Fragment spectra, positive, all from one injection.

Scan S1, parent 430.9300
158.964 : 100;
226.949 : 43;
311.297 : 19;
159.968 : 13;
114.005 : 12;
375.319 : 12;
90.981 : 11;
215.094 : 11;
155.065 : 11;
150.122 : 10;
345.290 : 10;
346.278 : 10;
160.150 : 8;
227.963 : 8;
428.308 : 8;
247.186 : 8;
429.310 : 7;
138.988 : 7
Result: Reads as inorganic or metal-containing ion. This scan alone may not settle the call. Eluted at 11.4 min.

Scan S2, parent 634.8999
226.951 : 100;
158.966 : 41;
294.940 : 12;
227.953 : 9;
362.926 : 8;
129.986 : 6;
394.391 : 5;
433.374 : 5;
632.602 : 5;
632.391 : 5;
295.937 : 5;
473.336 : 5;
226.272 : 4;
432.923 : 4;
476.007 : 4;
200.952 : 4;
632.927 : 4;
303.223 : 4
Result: Reads as inorganic or metal-containing ion. Eluted at 11.2 min.

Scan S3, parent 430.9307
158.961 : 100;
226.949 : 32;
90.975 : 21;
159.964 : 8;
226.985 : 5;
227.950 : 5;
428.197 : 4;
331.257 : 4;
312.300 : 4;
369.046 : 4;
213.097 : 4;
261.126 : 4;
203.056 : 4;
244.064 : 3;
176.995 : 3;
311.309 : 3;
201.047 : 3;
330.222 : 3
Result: Reads as inorganic or metal-containing ion. This scan alone may not settle the call. Eluted at 13.1 min.

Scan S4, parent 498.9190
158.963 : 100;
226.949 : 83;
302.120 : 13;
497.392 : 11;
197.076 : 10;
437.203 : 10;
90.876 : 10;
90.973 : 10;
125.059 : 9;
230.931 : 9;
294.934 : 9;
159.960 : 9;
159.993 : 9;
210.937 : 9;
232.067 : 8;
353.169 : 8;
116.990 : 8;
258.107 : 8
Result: Reads as inorganic or metal-containing ion. This scan alone may not settle the call. Eluted at 10.0 min.

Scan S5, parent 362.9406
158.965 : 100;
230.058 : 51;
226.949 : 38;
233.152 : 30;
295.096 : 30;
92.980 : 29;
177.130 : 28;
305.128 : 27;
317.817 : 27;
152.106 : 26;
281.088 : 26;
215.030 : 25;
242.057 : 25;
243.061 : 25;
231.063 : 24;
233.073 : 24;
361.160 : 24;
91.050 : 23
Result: Reads as inorganic or metal-containing ion. This scan alone may not settle the call. Eluted at 12.6 min.

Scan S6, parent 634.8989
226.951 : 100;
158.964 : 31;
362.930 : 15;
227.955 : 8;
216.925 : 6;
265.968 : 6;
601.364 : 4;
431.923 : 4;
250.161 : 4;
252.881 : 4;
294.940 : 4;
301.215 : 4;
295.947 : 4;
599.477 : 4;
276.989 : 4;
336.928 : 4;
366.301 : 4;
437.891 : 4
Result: Reads as inorganic or metal-containing ion. Eluted at 11.8 min.

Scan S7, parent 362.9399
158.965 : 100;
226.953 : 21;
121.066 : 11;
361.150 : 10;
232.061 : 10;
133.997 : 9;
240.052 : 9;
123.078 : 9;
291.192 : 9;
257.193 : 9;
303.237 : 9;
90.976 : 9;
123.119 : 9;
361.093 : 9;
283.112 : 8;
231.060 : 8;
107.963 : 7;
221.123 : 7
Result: Reads as inorganic or metal-containing ion. This scan alone may not settle the call. Eluted at 10.4 min.

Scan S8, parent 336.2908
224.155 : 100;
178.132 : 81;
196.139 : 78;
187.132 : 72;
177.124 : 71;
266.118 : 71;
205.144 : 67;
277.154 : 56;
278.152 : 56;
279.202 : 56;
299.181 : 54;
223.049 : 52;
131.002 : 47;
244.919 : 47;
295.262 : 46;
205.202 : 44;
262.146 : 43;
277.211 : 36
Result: Best ion formula, uncertain: C21H38NO2+. Some main peaks are unassigned, so the spectrum may be mixed. Eluted at 8.2 min.

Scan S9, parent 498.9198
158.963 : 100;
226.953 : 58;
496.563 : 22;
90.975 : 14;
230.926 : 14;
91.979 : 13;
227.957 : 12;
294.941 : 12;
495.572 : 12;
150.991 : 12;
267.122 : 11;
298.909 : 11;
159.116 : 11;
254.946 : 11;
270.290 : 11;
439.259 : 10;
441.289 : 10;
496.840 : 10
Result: Reads as inorganic or metal-containing ion. This scan alone may not settle the call. Eluted at 11.0 min.

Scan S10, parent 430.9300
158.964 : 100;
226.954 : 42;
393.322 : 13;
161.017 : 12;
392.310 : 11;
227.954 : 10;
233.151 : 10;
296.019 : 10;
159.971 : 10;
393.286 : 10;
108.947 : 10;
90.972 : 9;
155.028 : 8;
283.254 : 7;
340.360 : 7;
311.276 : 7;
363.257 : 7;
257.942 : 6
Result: Reads as inorganic or metal-containing ion. This scan alone may not settle the call. Eluted at 11.9 min.

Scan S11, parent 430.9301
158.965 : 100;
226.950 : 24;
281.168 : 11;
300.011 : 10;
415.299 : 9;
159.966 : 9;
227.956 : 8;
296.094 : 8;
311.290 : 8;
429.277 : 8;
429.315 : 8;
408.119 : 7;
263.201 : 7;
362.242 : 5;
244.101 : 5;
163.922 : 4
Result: Reads as inorganic or metal-containing ion. Eluted at 12.4 min.

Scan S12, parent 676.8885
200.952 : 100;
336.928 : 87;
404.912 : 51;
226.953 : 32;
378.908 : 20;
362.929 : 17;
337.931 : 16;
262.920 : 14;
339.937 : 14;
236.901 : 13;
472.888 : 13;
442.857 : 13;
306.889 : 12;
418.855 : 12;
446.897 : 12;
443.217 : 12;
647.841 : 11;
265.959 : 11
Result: Reads as inorganic or metal-containing ion. This scan alone may not settle the call. Eluted at 13.2 min.

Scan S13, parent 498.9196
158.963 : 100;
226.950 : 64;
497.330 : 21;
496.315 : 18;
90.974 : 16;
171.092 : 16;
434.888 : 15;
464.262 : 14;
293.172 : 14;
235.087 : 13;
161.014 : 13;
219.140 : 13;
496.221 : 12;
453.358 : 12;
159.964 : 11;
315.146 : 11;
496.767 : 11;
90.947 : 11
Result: Reads as inorganic or metal-containing ion. This scan alone may not settle the call. Eluted at 10.5 min.

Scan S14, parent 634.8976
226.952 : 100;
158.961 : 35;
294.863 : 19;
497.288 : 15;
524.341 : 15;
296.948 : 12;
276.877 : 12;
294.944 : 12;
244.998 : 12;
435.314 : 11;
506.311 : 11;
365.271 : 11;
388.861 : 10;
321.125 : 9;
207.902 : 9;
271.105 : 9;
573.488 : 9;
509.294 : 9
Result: Reads as inorganic or metal-containing ion. This scan alone may not settle the call. Eluted at 9.6 min.

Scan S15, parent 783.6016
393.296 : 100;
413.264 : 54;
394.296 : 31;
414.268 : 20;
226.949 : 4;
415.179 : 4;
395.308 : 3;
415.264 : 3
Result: Best ion formula, uncertain: C44H84N2O7P+. This ion alone may not settle the call. Eluted at 9.3 min.

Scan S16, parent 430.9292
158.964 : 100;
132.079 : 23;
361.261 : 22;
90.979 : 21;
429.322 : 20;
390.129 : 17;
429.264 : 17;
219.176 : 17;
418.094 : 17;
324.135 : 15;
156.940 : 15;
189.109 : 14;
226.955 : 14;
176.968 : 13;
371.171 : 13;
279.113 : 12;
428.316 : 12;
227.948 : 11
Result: Reads as inorganic or metal-containing ion. This scan alone may not settle the call. Eluted at 10.3 min.

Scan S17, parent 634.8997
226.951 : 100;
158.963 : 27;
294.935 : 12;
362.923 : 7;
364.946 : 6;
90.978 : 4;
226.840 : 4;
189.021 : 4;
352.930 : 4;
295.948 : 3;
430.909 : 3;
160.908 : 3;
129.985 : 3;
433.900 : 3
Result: Reads as inorganic or metal-containing ion. Eluted at 12.9 min.

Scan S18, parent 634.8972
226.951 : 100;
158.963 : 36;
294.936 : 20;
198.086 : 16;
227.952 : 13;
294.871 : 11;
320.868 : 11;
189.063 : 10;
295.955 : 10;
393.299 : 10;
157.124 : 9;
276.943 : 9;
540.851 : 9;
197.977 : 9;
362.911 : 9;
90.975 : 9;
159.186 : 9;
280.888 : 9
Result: Reads as inorganic or metal-containing ion. This scan alone may not settle the call. Eluted at 10.1 min.

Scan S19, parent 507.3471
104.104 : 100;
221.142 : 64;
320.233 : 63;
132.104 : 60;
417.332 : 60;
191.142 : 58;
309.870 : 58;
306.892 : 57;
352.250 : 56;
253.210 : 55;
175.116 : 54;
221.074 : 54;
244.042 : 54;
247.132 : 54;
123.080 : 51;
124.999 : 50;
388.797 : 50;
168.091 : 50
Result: Best ion formula, uncertain: C26H52O7P+. This ion alone may not settle the call. Eluted at 6.9 min.

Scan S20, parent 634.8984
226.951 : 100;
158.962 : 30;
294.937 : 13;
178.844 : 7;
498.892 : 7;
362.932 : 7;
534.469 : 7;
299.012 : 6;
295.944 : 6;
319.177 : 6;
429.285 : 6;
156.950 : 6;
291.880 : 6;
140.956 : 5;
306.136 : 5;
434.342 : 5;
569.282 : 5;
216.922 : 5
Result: Reads as inorganic or metal-containing ion. This scan alone may not settle the call. Eluted at 10.7 min.

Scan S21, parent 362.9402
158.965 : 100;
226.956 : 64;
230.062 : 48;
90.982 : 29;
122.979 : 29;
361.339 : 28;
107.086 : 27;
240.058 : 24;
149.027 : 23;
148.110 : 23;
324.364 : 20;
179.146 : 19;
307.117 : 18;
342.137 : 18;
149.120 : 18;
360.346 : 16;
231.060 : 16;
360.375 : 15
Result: Reads as inorganic or metal-containing ion. This scan alone may not settle the call. Eluted at 11.0 min.

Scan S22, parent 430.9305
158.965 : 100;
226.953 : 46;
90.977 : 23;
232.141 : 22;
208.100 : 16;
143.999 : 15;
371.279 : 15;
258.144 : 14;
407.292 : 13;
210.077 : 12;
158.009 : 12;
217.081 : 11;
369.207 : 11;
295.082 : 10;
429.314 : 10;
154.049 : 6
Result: Reads as inorganic or metal-containing ion. This scan alone may not settle the call. Eluted at 10.8 min.

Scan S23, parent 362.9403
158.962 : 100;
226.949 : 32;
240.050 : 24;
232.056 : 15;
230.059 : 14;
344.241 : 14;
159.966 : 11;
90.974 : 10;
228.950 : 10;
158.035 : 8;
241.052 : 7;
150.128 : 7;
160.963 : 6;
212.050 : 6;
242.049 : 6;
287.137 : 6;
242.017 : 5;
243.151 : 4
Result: Reads as inorganic or metal-containing ion. Eluted at 13.1 min.

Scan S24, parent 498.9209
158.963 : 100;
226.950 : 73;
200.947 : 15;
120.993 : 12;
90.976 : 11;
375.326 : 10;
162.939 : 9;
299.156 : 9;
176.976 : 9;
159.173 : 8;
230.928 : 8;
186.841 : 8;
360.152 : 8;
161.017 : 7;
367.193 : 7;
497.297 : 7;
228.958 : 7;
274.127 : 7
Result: Reads as inorganic or metal-containing ion. This scan alone may not settle the call. Eluted at 12.1 min.

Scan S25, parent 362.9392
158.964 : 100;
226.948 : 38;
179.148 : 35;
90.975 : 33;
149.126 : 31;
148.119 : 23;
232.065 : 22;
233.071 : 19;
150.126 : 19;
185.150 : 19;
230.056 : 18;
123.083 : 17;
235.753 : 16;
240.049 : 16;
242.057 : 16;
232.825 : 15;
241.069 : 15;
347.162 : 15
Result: Reads as inorganic or metal-containing ion. This scan alone may not settle the call. Eluted at 12.0 min.

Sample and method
Organism or sample type: Acropora yongei
Instrument: maXis
Material: coral tissue extract
Method: C18 UPLC, positive ESI, maXis Q-TOF
Extract: 70% methanol
Dataset: Coral response to environmental and endogenous stimuli
Accession: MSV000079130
